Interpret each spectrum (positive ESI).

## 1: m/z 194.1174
58.066/20 (C3H8N+)
107.049/3 (C7H7O+)
135.044/66 (C8H7O2+)
194.118/100 (C11H16NO2+ (precursor))
Assignment: [M]+ of C11H16NO2; best candidate, uncertain: (4-carboxyphenyl)methyl-trimethylazanium, C[N+](C)(C)Cc1ccc(C(=O)O)cc1. Estimated probability 0.58. Observed at 4.2 min.
Ranked candidates for C11H16NO2 [M]+: (4-carboxyphenyl)methyl-trimethylazanium, C[N+](C)(C)Cc1ccc(C(=O)O)cc1 58% | (3-carboxyphenyl)methyl-trimethylazanium, C[N+](C)(C)Cc1cccc(C(=O)O)c1 6% | something else 36%

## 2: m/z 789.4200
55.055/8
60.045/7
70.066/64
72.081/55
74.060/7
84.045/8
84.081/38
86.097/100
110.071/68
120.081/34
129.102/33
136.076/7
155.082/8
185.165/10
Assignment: Low-mass fragments fit 155.082 C7H11N2O2+, 136.076 C8H10NO+, 129.102 C6H13N2O+, 120.081 C8H10N+, 110.071 C5H8N3+, 86.097 C5H12N+, 84.081 C5H10N+, 84.045 C4H6NO+, 74.060 C3H8NO+, 72.081 C4H10N+, 70.066 C4H8N+, 60.045 C2H6NO+, 55.055 C4H7+. Often a marker: 120.081 (phenylalanine immonium), 110.071 (histidine immonium), 86.097 (leucine or isoleucine immonium); isomers are possible. Observed at 4.4 min.

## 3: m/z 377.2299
91.913/1
315.192/1
341.208/1
359.220/15 (C20H32NaO4+)
360.224/1
377.230/100 (C20H34NaO5+ (precursor))
Assignment: [M+Na]+ of C20H34O5; best candidate, uncertain: dinoprost, CCCCCC(O)C=CC1C(O)CC(O)C1CC=CCCCC(=O)O. Likely class: Fatty Acyls. Estimated probability 0.65. Observed at 4.4 min.
Ranked candidates for C20H34O5 [M+Na]+: dinoprost, CCCCCC(O)C=CC1C(O)CC(O)C1CC=CCCCC(=O)O 65% | 5-F2c-IsoP, CCCCCC=CCC1C(O)CC(O)C1C=CC(O)CCCC(=O)O 8% | CCC(O)C=CC1C(O)CC(O)C1CC=CCCCCCCC(=O)O 5% | 11-epi-8-F2t-IsoP, CCCCCC1C(O)CC(O)C1C=CC(O)CC=CCCCC(=O)O 5% | CCCCCC=CCC(O)C=CC1C(O)CC(O)C1CCCC(=O)O 4% | something else 13%

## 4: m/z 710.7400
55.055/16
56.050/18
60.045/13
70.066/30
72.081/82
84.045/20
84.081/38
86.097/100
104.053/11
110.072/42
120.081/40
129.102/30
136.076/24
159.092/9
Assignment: Low-mass fragments fit 159.092 C10H11N2+, 136.076 C8H10NO+, 129.102 C6H13N2O+, 120.081 C8H10N+, 110.072 C5H8N3+, 86.097 C5H12N+, 84.081 C5H10N+, 84.045 C4H6NO+, 72.081 C4H10N+, 70.066 C4H8N+, 60.045 C2H6NO+, 56.050 C3H6N+, 55.055 C4H7+. Often a marker: 136.076 (tyrosine immonium), 120.081 (phenylalanine immonium), 110.072 (histidine immonium); isomers are possible. Observed at 4.7 min.

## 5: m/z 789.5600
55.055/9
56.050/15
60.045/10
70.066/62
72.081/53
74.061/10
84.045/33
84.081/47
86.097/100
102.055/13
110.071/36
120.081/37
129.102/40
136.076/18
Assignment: Low-mass fragments fit 136.076 C8H10NO+, 129.102 C6H13N2O+, 120.081 C8H10N+, 110.071 C5H8N3+, 102.055 C4H8NO2+, 86.097 C5H12N+, 84.081 C5H10N+, 84.045 C4H6NO+, 74.061 C3H8NO+, 72.081 C4H10N+, 70.066 C4H8N+, 60.045 C2H6NO+, 56.050 C3H6N+, 55.055 C4H7+. Often a marker: 136.076 (tyrosine immonium), 120.081 (phenylalanine immonium), 110.071 (histidine immonium); isomers are possible. Observed at 4.6 min.

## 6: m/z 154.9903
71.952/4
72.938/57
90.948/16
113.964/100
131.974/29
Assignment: Reads as inorganic or metal-containing ion. Estimated probability 0.80. Observed at 4.1 min.

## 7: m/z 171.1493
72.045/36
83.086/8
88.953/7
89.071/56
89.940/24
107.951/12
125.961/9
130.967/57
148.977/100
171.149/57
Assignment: Best ion formula, uncertain: C9H19N2O+. Much of the strong signal is not assigned to this ion. Observed at 4.0 min.

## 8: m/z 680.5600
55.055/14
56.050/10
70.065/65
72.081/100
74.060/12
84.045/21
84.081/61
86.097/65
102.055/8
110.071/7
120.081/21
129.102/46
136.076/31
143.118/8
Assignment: Low-mass fragments fit 143.118 C7H15N2O+, 136.076 C8H10NO+, 129.102 C6H13N2O+, 120.081 C8H10N+, 110.071 C5H8N3+, 102.055 C4H8NO2+, 86.097 C5H12N+, 84.081 C5H10N+, 84.045 C4H6NO+, 74.060 C3H8NO+, 72.081 C4H10N+, 70.065 C4H8N+, 56.050 C3H6N+, 55.055 C4H7+. Often a marker: 136.076 (tyrosine immonium), 120.081 (phenylalanine immonium), 86.097 (leucine or isoleucine immonium); isomers are possible. Observed at 3.9 min.

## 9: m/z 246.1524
58.996/19 (C2H3S+)
67.055/28 (C5H7+)
69.070/37 (C5H9+)
76.022/18 (C2H6NS+)
81.070/58 (C6H9+)
83.086/21 (C6H11+)
86.990/22 (C3H3OS+)
87.026/50 (C4H7S+)
101.042/20 (C5H9S+)
116.053/18 (C5H10NS+)
142.159/99 (C9H20N+)
200.147/51 (C11H22NS+)
229.126/100 (C12H21O2S+)
246.153/88 (C12H24NO2S+ (precursor))
Assignment: [M+H]+ of C12H23NO2S, probably 2-octyl-1,3-thiazolidine-4-carboxylic acid, CCCCCCCCC1NC(C(=O)O)CS1. Likely class: Carboxylic acids and derivatives. Estimated probability 0.70. Observed at 4.4 min.
Ranked candidates for C12H23NO2S [M+H]+: 2-octyl-1,3-thiazolidine-4-carboxylic acid, CCCCCCCCC1NC(C(=O)O)CS1 70% | something else 30%

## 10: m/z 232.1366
58.995/12 (C2H3S+)
67.055/37 (C5H7+)
69.070/37 (C5H9+)
76.022/26 (C2H6NS+)
84.960/41
86.990/11 (C3H3OS+)
87.026/54 (C4H7S+)
109.101/24 (C8H13+)
128.143/82 (C8H18N+)
158.928/24
186.131/40 (C10H20NS+)
204.933/11
215.110/100 (C11H19O2S+)
232.137/66 (C11H22NO2S+ (precursor))
Assignment: [M+H]+ of C11H21NO2S; best candidate, uncertain: 2-heptyl-1,3-thiazolidine-4-carboxylic acid, CCCCCCCC1NC(C(=O)O)CS1. Likely class: Carboxylic acids and derivatives. Estimated probability 0.52. Observed at 3.9 min.
Ranked candidates for C11H21NO2S [M+H]+: 2-heptyl-1,3-thiazolidine-4-carboxylic acid, CCCCCCCC1NC(C(=O)O)CS1 52% | 2-heptan-3-yl-1,3-thiazolidine-4-carboxylic acid, CCCCC(CC)C1NC(C(=O)O)CS1 6% | something else 42%

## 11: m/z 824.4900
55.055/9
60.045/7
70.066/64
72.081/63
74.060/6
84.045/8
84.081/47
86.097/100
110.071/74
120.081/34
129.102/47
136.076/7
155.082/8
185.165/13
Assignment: Low-mass fragments fit 155.082 C7H11N2O2+, 136.076 C8H10NO+, 129.102 C6H13N2O+, 120.081 C8H10N+, 110.071 C5H8N3+, 86.097 C5H12N+, 84.081 C5H10N+, 84.045 C4H6NO+, 74.060 C3H8NO+, 72.081 C4H10N+, 70.066 C4H8N+, 60.045 C2H6NO+, 55.055 C4H7+. Often a marker: 120.081 (phenylalanine immonium), 110.071 (histidine immonium), 86.097 (leucine or isoleucine immonium); isomers are possible. Observed at 4.4 min.

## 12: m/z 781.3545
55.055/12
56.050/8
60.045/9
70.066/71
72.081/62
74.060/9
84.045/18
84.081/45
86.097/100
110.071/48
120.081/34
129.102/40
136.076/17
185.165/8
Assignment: Low-mass fragments fit 136.076 C8H10NO+, 129.102 C6H13N2O+, 120.081 C8H10N+, 110.071 C5H8N3+, 86.097 C5H12N+, 84.081 C5H10N+, 84.045 C4H6NO+, 74.060 C3H8NO+, 72.081 C4H10N+, 70.066 C4H8N+, 60.045 C2H6NO+, 56.050 C3H6N+, 55.055 C4H7+. Often a marker: 136.076 (tyrosine immonium), 120.081 (phenylalanine immonium), 110.071 (histidine immonium); isomers are possible. Observed at 4.5 min.

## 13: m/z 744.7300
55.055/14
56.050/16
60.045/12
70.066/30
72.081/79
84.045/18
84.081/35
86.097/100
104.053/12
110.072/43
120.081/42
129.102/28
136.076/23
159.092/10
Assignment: Low-mass fragments fit 159.092 C10H11N2+, 136.076 C8H10NO+, 129.102 C6H13N2O+, 120.081 C8H10N+, 110.072 C5H8N3+, 86.097 C5H12N+, 84.081 C5H10N+, 84.045 C4H6NO+, 72.081 C4H10N+, 70.066 C4H8N+, 60.045 C2H6NO+, 56.050 C3H6N+, 55.055 C4H7+. Often a marker: 136.076 (tyrosine immonium), 120.081 (phenylalanine immonium), 110.072 (histidine immonium); isomers are possible. Observed at 4.7 min.

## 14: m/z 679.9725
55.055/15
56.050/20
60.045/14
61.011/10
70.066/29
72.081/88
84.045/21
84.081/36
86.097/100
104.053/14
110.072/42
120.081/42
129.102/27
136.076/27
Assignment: Low-mass fragments fit 136.076 C8H10NO+, 129.102 C6H13N2O+, 120.081 C8H10N+, 110.072 C5H8N3+, 86.097 C5H12N+, 84.081 C5H10N+, 84.045 C4H6NO+, 72.081 C4H10N+, 70.066 C4H8N+, 60.045 C2H6NO+, 56.050 C3H6N+, 55.055 C4H7+. Often a marker: 136.076 (tyrosine immonium), 120.081 (phenylalanine immonium), 110.072 (histidine immonium); isomers are possible. Observed at 4.6 min.

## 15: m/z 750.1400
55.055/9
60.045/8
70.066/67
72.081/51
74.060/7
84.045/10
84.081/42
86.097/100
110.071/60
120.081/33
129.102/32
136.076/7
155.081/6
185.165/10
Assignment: Low-mass fragments fit 155.081 C7H11N2O2+, 136.076 C8H10NO+, 129.102 C6H13N2O+, 120.081 C8H10N+, 110.071 C5H8N3+, 86.097 C5H12N+, 84.081 C5H10N+, 84.045 C4H6NO+, 74.060 C3H8NO+, 72.081 C4H10N+, 70.066 C4H8N+, 60.045 C2H6NO+, 55.055 C4H7+. Often a marker: 120.081 (phenylalanine immonium), 110.071 (histidine immonium), 86.097 (leucine or isoleucine immonium); isomers are possible. Observed at 4.4 min.

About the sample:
Species: Mus musculus
Instrument: Q Exactive
Preparation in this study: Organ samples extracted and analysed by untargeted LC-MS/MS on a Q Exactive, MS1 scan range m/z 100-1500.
Sex: female
Material: brain
Project: ABX 3D Mouse Plates 22-28
Accession: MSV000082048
